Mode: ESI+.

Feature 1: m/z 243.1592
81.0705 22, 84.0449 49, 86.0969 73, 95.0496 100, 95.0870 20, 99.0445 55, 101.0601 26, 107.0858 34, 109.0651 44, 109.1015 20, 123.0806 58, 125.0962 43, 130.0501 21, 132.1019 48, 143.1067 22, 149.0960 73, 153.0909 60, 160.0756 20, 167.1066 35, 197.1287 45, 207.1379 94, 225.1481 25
Mass differences fit H2O to 225.1481, 2 H2O to 207.1379. By mass alone: 143.1067 C8H15O2+, 125.0962 C8H13O+, 123.0806 C8H11O+, 109.1015 C8H13+, 109.0651 C7H9O+, 107.0858 C8H11+, 101.0601 C5H9O2+, 99.0445 C5H7O2+, 95.0496 C6H7O+, 86.0969 C5H12N+, 81.0705 C6H9+. Possible markers: 86.0969 (leucine or isoleucine immonium). Retention 2.1 min.

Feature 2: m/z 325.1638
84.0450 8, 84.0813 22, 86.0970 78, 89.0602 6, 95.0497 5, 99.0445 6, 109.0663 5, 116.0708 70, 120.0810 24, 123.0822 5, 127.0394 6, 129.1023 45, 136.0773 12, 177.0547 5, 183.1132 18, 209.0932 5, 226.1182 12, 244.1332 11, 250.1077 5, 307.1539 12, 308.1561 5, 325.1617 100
Mass differences fit H2O to 307.1539. By mass alone: 129.1023 C6H13N2O+, 127.0394 C6H7O3+, 120.0810 C8H10N+, 116.0708 C5H10NO2+, 99.0445 C5H7O2+, 95.0497 C6H7O+, 89.0602 C4H9O2+, 86.0970 C5H12N+, 84.0813 C5H10N+, 84.0450 C4H6NO+. Possible markers: 120.0810 (phenylalanine immonium), 86.0970 (leucine or isoleucine immonium), 84.0813 (lysine or pipecolate immonium). Retention 2.0 min.

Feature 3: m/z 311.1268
86.0970 8, 89.0611 3, 95.0495 3, 120.0810 4, 151.0390 3, 183.0807 4, 211.0753 100 <C14H11O2+ (C5H8O2 lost)>, 212.0786 17, 225.0909 15 <C15H13O2+ (C4H6O2 lost)>, 249.0906 4 <C17H13O2+ (C2H6O2 lost)>, 251.1089 9, 253.0856 20 <C16H13O3+ (C3H6O lost)>, 254.0891 5, 257.0957 5 <C19H13O+ (3 H2O lost)>, 269.1170 5 <C17H17O3+ (C2H2O lost)>, 275.1061 9 <C19H15O2+ (2 H2O lost)>, 293.1225 4
Best ion formula, uncertain: C19H19O4+. The call may need more than this one scan. Estimated probability 0.72. Retention 2.0 min.

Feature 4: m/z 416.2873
86.0970 36, 87.0446 4 <C4H7O2+>, 89.0602 100 <C4H9O2+>, 90.0634 5, 110.0716 14, 116.0708 10, 129.1023 5, 133.0860 92 <C6H13O3+>, 134.0893 5, 136.0757 4, 143.1177 5, 177.1120 33 <C8H17O4+>, 178.1154 4, 201.1234 5, 203.0847 5, 221.1384 5 <C10H21O5+ (C8H21NO4 lost)>, 283.1752 6 <C12H27O7+ (C6H15NO2 lost)>, 284.1568 4, 327.2009 4, 371.2272 58 <C16H35O9+ (C2H7N lost)>, 372.2310 15, 416.2859 15 <C18H42NO9+ precursor>
Best ion formula, uncertain: C18H42NO9+. Class: Organooxygen compounds. Estimated probability 0.84. Retention 2.0 min.

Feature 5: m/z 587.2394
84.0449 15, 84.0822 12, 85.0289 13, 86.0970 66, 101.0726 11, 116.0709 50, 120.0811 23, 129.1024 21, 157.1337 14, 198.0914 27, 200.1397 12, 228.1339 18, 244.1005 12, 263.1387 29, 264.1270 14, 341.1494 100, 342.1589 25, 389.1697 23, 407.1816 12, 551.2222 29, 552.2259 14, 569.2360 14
By mass alone: 157.1337 C8H17N2O+, 129.1024 C6H13N2O+, 120.0811 C8H10N+, 116.0709 C5H10NO2+, 86.0970 C5H12N+, 85.0289 C4H5O2+, 84.0449 C4H6NO+. Possible markers: 120.0811 (phenylalanine immonium), 86.0970 (leucine or isoleucine immonium), 84.0449 (glutamate or glutamine fragment). Retention 2.0 min.

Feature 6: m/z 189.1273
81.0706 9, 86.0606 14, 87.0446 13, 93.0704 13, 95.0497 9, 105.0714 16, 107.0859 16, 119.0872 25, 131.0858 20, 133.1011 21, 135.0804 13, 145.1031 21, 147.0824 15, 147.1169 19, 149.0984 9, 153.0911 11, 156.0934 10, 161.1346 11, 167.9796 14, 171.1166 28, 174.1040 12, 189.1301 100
Mass differences fit H2O to 171.1166, C2H2O to 147.1169. By mass alone: 171.1166 C13H15+, 147.1169 C11H15+, 133.1011 C10H13+, 131.0858 C10H11+, 107.0859 C8H11+, 95.0497 C6H7O+, 93.0704 C7H9+, 81.0706 C6H9+. Retention 2.0 min.

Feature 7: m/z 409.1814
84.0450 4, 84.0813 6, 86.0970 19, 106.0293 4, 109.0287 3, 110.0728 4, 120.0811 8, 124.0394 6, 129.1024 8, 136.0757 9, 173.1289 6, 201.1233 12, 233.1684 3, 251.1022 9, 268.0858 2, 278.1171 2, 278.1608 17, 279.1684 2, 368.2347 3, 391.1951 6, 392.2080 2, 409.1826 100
By mass alone: 129.1024 C6H13N2O+, 124.0394 C6H6NO2+, 120.0811 C8H10N+, 109.0287 C6H5O2+, 86.0970 C5H12N+, 84.0813 C5H10N+, 84.0450 C4H6NO+. Possible markers: 120.0811 (phenylalanine immonium), 86.0970 (leucine or isoleucine immonium), 84.0813 (lysine or pipecolate immonium). Retention 2.1 min.

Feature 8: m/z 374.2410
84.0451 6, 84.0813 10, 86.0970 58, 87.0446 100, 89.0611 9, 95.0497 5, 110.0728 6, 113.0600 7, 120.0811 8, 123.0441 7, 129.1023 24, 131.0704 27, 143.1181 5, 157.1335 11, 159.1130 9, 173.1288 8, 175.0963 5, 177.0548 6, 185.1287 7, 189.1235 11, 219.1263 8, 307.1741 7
By mass alone: 173.1288 C8H17N2O2+, 159.1130 C7H15N2O2+, 143.1181 C7H15N2O+, 131.0704 C6H11O3+, 129.1023 C6H13N2O+, 123.0441 C7H7O2+, 120.0811 C8H10N+, 113.0600 C6H9O2+, 95.0497 C6H7O+, 87.0446 C4H7O2+, 86.0970 C5H12N+, 84.0813 C5H10N+, 84.0451 C4H6NO+. Possible markers: 86.0970 (leucine or isoleucine immonium). Retention 2.0 min.

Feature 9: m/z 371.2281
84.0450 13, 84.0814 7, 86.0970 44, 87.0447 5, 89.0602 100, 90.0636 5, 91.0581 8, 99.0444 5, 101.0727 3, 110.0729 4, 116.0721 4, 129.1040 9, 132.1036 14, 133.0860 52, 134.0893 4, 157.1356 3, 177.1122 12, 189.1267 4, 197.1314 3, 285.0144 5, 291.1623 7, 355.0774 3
Tentative formulas, best first: C17H31N4O5+ 0.12. By mass alone: 133.0860 C6H13O3+, 99.0444 C5H7O2+, 89.0602 C4H9O2+, 86.0970 C5H12N+, 84.0814 C5H10N+, 84.0450 C4H6NO+. Possible markers: 133.0860 (polyethylene glycol unit), 89.0602 (polyethylene glycol unit), 86.0970 (leucine or isoleucine immonium). Retention 2.1 min.

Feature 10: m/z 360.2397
81.0704 5 <C6H9+>, 84.0449 4 <C4H6NO+>, 84.0813 8 <C5H10N+>, 86.0970 25 <C5H12N+>, 99.0456 7, 102.0917 67 <C5H12NO+>, 106.0866 5 <C4H12NO2+>, 115.0405 4, 120.0823 4, 123.1170 19 <C9H15+>, 129.1040 5, 136.0773 3, 143.1183 4, 146.1175 46 <C7H16NO2+>, 147.1213 4, 159.0651 24 <C7H11O4+>, 181.0492 10 <C9H9O4+ (C9H25NO2 lost)>, 201.1267 4, 220.1213 4, 229.1192 4, 260.1491 7 <C12H22NO5+ (C6H12O lost)>, 360.2378 100 <C18H34NO6+ precursor>
Ion C18H34NO6+, likely [M+H]+ of C18H33NO6; structure open. This scan alone may not settle the call. Estimated probability 0.82. Retention 2.1 min.

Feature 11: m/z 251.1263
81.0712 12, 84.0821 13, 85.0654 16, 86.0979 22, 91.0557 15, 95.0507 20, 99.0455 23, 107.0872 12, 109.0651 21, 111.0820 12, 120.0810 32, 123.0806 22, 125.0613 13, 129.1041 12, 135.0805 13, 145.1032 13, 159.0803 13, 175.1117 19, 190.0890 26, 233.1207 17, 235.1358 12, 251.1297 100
By mass alone: 135.0805 C9H11O+, 123.0806 C8H11O+, 120.0810 C8H10N+, 109.0651 C7H9O+, 85.0654 C5H9O+. Possible markers: 120.0810 (phenylalanine immonium). Retention 2.0 min.

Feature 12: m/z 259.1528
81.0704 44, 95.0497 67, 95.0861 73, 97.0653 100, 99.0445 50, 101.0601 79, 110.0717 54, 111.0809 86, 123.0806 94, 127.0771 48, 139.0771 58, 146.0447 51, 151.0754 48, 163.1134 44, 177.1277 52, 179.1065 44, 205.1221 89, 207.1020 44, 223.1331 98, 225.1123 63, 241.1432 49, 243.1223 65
Mass differences fit H2O to 241.1432, 3 H2O to 205.1221. By mass alone: 123.0806 C8H11O+, 111.0809 C7H11O+, 101.0601 C5H9O2+, 99.0445 C5H7O2+, 97.0653 C6H9O+, 95.0861 C7H11+, 95.0497 C6H7O+, 81.0704 C6H9+. Retention 2.0 min.

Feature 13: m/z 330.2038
84.0450 7 <C4H6NO+>, 84.0814 8 <C5H10N+>, 85.0402 24 <C3H5N2O+>, 86.0969 45 <C5H12N+>, 96.0812 8 <C6H10N+>, 110.0717 13 <C5H8N3+>, 116.0709 44 <C5H10NO2+>, 120.0809 7 <C8H10N+>, 129.1022 10 <C6H13N2O+>, 132.1020 9 <C6H14NO2+ (C9H14N2O3 lost)>, 137.0727 16, 149.0617 7, 154.1226 9 <C9H16NO+ (C6H12N2O4 lost)>, 155.1067 8 <C9H15O2+ (C6H13N3O3 lost)>, 182.0924 23 <C8H12N3O2+ (C7H16O3 lost)>, 197.1316 10, 200.1030 100 <C8H14N3O3+ (C7H14O2 lost)>, 201.1087 10, 215.1390 27 <C10H19N2O3+ (C5H9NO2 lost)>, 249.1597 6 <C14H21N2O2+ (CH7NO3 lost)>, 312.1922 17 <C15H26N3O4+ (H2O lost)>, 330.2026 62 <C15H28N3O5+ precursor>
Best ion formula, uncertain: C15H28N3O5+. This scan alone may not settle the call. Estimated probability 0.66. Retention 1.9 min.

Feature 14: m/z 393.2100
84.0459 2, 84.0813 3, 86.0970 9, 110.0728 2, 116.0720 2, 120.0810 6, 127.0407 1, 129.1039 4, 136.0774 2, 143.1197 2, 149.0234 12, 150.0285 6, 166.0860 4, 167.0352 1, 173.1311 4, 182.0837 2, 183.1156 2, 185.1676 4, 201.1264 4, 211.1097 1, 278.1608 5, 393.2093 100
By mass alone: 120.0810 C8H10N+, 86.0970 C5H12N+, 84.0813 C5H10N+. Possible markers: 120.0810 (phenylalanine immonium), 86.0970 (leucine or isoleucine immonium), 84.0813 (lysine or pipecolate immonium). Retention 2.1 min.

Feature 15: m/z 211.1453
86.0969 49 <C5H12N+ (C6H7NO2 lost)>, 87.1002 3, 93.0703 3 <C7H9+ (C4H10N2O2 lost)>, 95.0496 4 <C6H7O+ (C5H12N2O lost)>, 95.0859 2 <C7H11+ (C4H8N2O2 lost)>, 98.0604 12 <C5H8NO+ (C6H11NO lost)>, 99.0444 8 <C5H7O2+ (C6H12N2 lost)>, 105.0338 3 <C7H5O+ (C4H14N2O lost)>, 107.0858 3 <C8H11+ (C3H8N2O2 lost)>, 109.0651 4 <C7H9O+ (C4H10N2O lost)>, 114.0915 3 <C6H12NO+ (C5H7NO lost)>, 133.1012 3 <C10H13+ (CH6N2O2 lost)>, 135.0804 4 <C9H11O+ (C2H8N2O lost)>, 136.0754 3 <C8H10NO+ (C3H9NO lost)>, 138.1277 7 <C9H16N+ (C2H3NO2 lost)>, 149.0596 4, 153.0909 5 <C9H13O2+ (C2H6N2 lost)>, 154.0737 3, 155.1541 6 <C9H19N2+ (C2O2 lost)>, 183.1492 18 <C10H19N2O+ (CO lost)>, 193.1217 2, 211.1441 100 <C11H19N2O2+ precursor>
Best ion formula, uncertain: C11H19N2O2+. This scan alone may not settle the call. Estimated probability 0.83. Retention 2.1 min.

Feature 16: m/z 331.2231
86.0969 8 <C5H12N+>, 189.1120 5 <C9H17O4+ (C7H14N2O lost)>, 210.1487 5 <C12H20NO2+ (C4H11NO3 lost)>, 228.1593 100 <C12H22NO3+ (C4H9NO2 lost)>, 229.1626 17, 230.1385 3, 331.2279 4
Best ion formula, uncertain: C16H31N2O5+. The call may need more than this one scan. Estimated probability 0.71. Retention 2.0 min.
Ranked candidates for C16H30N2O5 [M+H]+: NC(CCCCNC(=O)CCCCCCCCC(=O)O)C(=O)O (in silico): 0.07; NCCCCC(NC(=O)CCCCCCCCC(=O)O)C(=O)O (in silico): 0.05; not listed: 0.88

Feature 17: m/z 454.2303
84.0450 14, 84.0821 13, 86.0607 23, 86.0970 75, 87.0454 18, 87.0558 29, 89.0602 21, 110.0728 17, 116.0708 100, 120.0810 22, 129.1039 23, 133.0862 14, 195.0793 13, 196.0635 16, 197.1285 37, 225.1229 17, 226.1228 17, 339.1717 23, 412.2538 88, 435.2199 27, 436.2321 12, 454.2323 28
By mass alone: 133.0862 C6H13O3+, 120.0810 C8H10N+, 116.0708 C5H10NO2+, 89.0602 C4H9O2+, 87.0558 C3H7N2O+, 86.0970 C5H12N+, 86.0607 C4H8NO+, 84.0450 C4H6NO+. Possible markers: 120.0810 (phenylalanine immonium), 89.0602 (polyethylene glycol unit), 86.0970 (leucine or isoleucine immonium). Retention 2.0 min.

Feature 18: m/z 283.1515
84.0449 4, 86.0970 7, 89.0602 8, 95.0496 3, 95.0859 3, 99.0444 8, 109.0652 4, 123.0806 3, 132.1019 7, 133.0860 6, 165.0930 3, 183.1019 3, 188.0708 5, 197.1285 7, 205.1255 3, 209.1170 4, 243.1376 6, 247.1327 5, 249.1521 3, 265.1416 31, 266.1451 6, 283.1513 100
Mass differences fit H2O to 265.1416. By mass alone: 133.0860 C6H13O3+, 132.1019 C6H14NO2+, 99.0444 C5H7O2+, 95.0859 C7H11+, 89.0602 C4H9O2+, 86.0970 C5H12N+, 84.0449 C4H6NO+. Possible markers: 133.0860 (polyethylene glycol unit), 89.0602 (polyethylene glycol unit), 86.0970 (leucine or isoleucine immonium). Retention 2.0 min.

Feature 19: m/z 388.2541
87.0446 4 <C4H7O2+>, 89.0602 100 <C4H9O2+ (*CCOCCO)>, 90.0634 5, 133.0859 70 <C6H13O3+ (*CCOCCOCCO)>, 134.0892 5, 177.1120 20 <C8H17O4+ (*CCOCCOCCOCCO)>, 283.1747 3, 371.2272 25 <C16H35O9+ (NH3 lost)>, 372.2305 6
[M+NH4]+ of C16H34O9, probably Octaethylene glycol, OCCOCCOCCOCCOCCOCCOCCOCCO. Class: Organooxygen compounds. Estimated probability 0.90. Retention 2.0 min.
Ranked candidates for C16H34O9 [M+NH4]+: Octaethylene glycol, OCCOCCOCCOCCOCCOCCOCCOCCO: 0.90; not listed: 0.10

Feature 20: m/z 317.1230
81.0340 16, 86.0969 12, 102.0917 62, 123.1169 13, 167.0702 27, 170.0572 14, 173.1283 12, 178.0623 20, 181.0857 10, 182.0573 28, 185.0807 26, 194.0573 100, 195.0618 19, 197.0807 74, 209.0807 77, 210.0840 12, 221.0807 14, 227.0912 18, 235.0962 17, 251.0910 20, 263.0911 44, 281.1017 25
Mass differences fit 2 H2O to 281.1017, 3 H2O to 263.0911, C5H8O4 to 185.0807. By mass alone: 123.1169 C9H15+, 102.0917 C5H12NO+, 86.0969 C5H12N+, 81.0340 C5H5O+. Retention 1.9 min.

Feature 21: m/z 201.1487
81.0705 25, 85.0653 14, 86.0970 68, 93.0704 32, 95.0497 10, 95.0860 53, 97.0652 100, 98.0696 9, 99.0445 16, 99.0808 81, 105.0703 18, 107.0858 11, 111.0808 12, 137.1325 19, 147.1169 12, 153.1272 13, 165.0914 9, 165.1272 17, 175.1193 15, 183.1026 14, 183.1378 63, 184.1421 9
Mass differences fit H2O to 183.1378, 2 H2O to 165.1272, 3 H2O to 147.1169, CH2O2 + H2O to 137.1325. By mass alone: 137.1325 C10H17+, 111.0808 C7H11O+, 99.0808 C6H11O+, 99.0445 C5H7O2+, 97.0652 C6H9O+, 95.0860 C7H11+, 85.0653 C5H9O+, 81.0705 C6H9+. Retention 1.9 min.

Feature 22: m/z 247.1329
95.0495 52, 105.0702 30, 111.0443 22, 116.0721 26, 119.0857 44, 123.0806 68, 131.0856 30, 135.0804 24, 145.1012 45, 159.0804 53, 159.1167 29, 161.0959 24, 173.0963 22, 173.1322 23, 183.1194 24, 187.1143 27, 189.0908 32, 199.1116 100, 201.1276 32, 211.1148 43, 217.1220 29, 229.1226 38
Mass differences fit H2O to 229.1226, CH2O to 217.1220, CH2O2 to 201.1276, C2H2O3 to 173.1322. By mass alone: 173.1322 C13H17+, 159.1167 C12H15+, 145.1012 C11H13+, 131.0856 C10H11+, 123.0806 C8H11O+, 119.0857 C9H11+, 111.0443 C6H7O2+, 105.0702 C8H9+, 95.0495 C6H7O+. Retention 2.1 min.

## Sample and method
Listed for the study as a whole: Homo sapiens, environmental samples
Acquired on: Orbitrap (Q-Exactive)
Study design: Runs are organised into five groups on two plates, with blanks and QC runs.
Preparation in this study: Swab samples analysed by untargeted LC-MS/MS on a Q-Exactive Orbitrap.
Material: swab
Accession: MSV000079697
